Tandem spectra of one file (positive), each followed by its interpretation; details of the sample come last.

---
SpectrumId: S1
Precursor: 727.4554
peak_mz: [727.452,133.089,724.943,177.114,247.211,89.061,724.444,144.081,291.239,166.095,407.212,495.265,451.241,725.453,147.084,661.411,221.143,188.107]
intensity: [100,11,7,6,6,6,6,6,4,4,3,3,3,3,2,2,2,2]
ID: Tentative composition C37H68NaO12+. Another ion of the same compound would help confirm this. Retention time: 7.0 min.

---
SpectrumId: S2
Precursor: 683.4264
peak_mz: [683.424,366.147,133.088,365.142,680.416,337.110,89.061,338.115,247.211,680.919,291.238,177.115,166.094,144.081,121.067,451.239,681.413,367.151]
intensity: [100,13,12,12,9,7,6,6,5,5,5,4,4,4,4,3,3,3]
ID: Fragments with one fitting formula: 89.061 C4H9O2+. Possible markers: 89.061 (polyethylene glycol unit). Retention time: 7.0 min.

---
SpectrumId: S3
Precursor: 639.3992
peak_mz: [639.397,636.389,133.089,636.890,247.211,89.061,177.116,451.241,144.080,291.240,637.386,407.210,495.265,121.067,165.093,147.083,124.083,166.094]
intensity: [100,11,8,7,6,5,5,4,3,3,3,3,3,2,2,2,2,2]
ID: Fragments with one fitting formula: 89.061 C4H9O2+. Possible markers: 89.061 (polyethylene glycol unit). Retention time: 7.0 min.

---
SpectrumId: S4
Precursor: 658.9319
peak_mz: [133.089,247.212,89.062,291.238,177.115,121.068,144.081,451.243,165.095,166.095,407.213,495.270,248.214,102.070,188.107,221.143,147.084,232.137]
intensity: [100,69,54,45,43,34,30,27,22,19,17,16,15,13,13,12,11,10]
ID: Fragments with one fitting formula: 89.062 C4H9O2+. Possible markers: 89.062 (polyethylene glycol unit). Retention time: 7.0 min.

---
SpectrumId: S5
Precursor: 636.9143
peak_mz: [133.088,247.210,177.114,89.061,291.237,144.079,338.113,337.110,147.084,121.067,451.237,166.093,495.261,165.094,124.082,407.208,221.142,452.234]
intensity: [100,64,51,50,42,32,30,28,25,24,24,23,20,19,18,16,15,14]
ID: Fragments with one fitting formula: 89.061 C4H9O2+. Possible markers: 89.061 (polyethylene glycol unit). Retention time: 7.0 min.

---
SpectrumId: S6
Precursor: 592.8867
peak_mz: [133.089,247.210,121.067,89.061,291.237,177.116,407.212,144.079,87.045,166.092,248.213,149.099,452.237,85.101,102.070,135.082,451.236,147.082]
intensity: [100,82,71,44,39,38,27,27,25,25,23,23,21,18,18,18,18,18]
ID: Fragments with one fitting formula: 89.061 C4H9O2+, 87.045 C4H7O2+, 85.101 C6H13+. Possible markers: 89.061 (polyethylene glycol unit). Retention time: 7.0 min.

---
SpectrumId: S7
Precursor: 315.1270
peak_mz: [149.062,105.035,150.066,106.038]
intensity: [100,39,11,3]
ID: Likely Diethylene glycol dibenzoate, O=C(OCCOCCOC(=O)c1ccccc1)c1ccccc1 or a close isomer (C18H18O5, [M+H]+). Retention time: 7.3 min.
Ranked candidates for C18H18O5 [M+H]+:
- 0.45 Diethylene glycol dibenzoate, O=C(OCCOCCOC(=O)c1ccccc1)c1ccccc1
- 0.55 not listed
Peak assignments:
- 105.035 C7H5O+
- 149.062 C9H9O2+

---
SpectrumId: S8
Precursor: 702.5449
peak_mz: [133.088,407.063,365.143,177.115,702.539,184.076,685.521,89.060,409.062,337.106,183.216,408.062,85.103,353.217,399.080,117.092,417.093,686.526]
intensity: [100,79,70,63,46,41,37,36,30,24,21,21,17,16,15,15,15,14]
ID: Neutral losses: NH3 to 685.521. Fragments with one fitting formula: 89.060 C4H9O2+, 85.103 C6H13+. Possible markers: 89.060 (polyethylene glycol unit). Retention time: 7.3 min.

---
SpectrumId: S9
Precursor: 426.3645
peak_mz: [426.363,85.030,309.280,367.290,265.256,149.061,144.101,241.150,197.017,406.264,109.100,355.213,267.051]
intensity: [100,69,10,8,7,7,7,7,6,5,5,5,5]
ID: Neutral losses: C3H9N to 367.290. Fragments with one fitting formula: 85.030 C4H5O2+. Retention time: 7.4 min.

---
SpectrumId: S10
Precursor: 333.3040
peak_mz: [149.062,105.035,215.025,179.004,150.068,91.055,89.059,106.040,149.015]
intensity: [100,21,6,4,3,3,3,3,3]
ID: Tentative composition C19H41O4+. This scan alone may not settle the call. Some main peaks are unassigned, so the spectrum may be mixed. Retention time: 7.4 min.

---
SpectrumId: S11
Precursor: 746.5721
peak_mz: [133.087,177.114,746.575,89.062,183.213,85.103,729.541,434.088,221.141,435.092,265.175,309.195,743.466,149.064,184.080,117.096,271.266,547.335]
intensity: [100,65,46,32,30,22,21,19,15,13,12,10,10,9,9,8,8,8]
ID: Likely formula C37H76O13 ([M+NH4]+, ion C37H80NO13+). This scan alone may not settle the call. Retention time: 7.4 min.
Ranked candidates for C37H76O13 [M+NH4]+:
- 0.32 CCCCCCCCCCCCCOCCOCCOCCOCCOCCOCCOCCOCCOCCOCCOCCOCCO
- 0.68 not listed
Peak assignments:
- 133.087 C6H13O3+
- 177.114 C8H17O4+
- 184.080 C5H14NO6+
- 271.266 C17H35O2+
- 547.335 C24H51O13+
- 729.541 C37H77O13+

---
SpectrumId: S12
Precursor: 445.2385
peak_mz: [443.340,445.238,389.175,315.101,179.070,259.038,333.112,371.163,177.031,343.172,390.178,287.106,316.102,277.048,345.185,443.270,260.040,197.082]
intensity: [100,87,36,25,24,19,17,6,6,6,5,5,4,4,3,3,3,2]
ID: Tentative composition C20H39NaO7P+. This scan alone may not settle the call. Some main peaks are unassigned, so the spectrum may be mixed. Retention time: 7.5 min.

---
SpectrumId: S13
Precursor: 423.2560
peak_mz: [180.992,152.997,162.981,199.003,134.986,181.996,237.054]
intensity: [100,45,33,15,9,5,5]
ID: Likely formula C20H39O7P ([M+H]+, ion C20H40O7P+). This scan alone may not settle the call. Retention time: 7.5 min.
Ranked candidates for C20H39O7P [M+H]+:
- 0.45 dibutyl 2-dibutoxyphosphorylbutanedioate, CCCCOC(=O)CC(C(=O)OCCCC)P(=O)(OCCCC)OCCCC
- 0.55 not listed
Peak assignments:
- 134.986 C3H4O4P+
- 152.997 C3H6O5P+
- 162.981 C4H4O5P+
- 180.992 C4H6O6P+
- 237.054 C8H14O6P+

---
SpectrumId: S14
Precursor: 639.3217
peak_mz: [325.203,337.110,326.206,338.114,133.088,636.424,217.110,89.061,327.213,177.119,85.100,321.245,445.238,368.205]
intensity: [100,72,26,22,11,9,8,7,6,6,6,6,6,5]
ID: Fragments with one fitting formula: 89.061 C4H9O2+, 85.100 C6H13+. Retention time: 7.5 min.

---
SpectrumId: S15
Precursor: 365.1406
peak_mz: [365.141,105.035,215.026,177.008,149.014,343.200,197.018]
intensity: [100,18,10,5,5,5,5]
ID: Tentative composition C20H22NaO5+. This scan alone may not settle the call. Retention time: 7.6 min.

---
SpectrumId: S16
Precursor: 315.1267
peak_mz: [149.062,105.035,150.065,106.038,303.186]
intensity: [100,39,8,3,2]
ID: Likely Diethylene glycol dibenzoate, O=C(OCCOCCOC(=O)c1ccccc1)c1ccccc1 or a close isomer (C18H18O5, [M+H]+). Retention time: 7.7 min.
Ranked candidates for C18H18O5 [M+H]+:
- 0.45 Diethylene glycol dibenzoate, O=C(OCCOCCOC(=O)c1ccccc1)c1ccccc1
- 0.55 not listed
Peak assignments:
- 105.035 C7H5O+
- 149.062 C9H9O2+

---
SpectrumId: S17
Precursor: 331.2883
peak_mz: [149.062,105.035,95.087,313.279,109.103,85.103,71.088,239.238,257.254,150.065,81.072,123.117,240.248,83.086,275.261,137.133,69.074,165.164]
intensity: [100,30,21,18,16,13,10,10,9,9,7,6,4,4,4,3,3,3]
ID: The ion is C19H39O4+. This scan alone may not settle the call. Some main peaks are unassigned, so the spectrum may be mixed. Retention time: 7.8 min.

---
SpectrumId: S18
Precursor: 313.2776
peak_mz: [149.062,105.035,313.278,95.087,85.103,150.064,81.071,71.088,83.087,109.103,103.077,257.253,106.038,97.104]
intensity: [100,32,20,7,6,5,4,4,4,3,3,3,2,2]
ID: Tentative composition C19H37O3+. This scan alone may not settle the call. Some main peaks are unassigned, so the spectrum may be mixed. Retention time: 7.9 min.

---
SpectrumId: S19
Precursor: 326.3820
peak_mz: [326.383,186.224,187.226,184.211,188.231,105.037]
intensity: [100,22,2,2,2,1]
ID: Tentative composition C22H48N+. This scan alone may not settle the call. Retention time: 7.9 min.

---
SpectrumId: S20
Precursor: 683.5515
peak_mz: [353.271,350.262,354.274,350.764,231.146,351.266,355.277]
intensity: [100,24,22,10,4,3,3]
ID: Tentative composition C38H76NaO8+. This scan alone may not settle the call. Retention time: 8.0 min.

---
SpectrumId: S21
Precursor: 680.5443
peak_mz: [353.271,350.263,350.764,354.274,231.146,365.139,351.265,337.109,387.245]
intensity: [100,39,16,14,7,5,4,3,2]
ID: Ranked ion formulas (unconfirmed): C35H74N3O9+ 0.11. Retention time: 8.0 min.

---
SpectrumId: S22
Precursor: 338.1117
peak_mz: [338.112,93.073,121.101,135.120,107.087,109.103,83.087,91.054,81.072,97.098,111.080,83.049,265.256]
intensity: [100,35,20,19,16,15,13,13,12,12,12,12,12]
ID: Tentative composition C18H18NaO5+. What was isolated is the M+1 isotope of that ion. Retention time: 8.0 min.

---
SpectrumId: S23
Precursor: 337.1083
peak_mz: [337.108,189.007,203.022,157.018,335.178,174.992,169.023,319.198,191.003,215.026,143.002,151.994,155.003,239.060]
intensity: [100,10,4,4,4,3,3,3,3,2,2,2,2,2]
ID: Tentative composition C18H18NaO5+. This scan alone may not settle the call. Retention time: 8.1 min.

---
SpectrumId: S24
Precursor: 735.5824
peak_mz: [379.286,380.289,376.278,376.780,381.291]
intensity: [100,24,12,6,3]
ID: Tentative composition C42H80NaO8+. This scan alone may not settle the call. Retention time: 8.1 min.

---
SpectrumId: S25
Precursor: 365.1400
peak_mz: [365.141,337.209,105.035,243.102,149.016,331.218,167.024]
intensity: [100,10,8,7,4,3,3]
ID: The ion is C20H22NaO5+. This scan alone may not settle the call. Retention time: 8.1 min.

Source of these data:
Organism: Homo sapiens
Instrument: maXis
Preparation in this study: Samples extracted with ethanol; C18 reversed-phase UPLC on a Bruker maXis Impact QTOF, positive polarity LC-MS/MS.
Material: feces
Method: C18 RP-UPLC maXis Impact positive mode
Clinical group: healthy late preterm infant
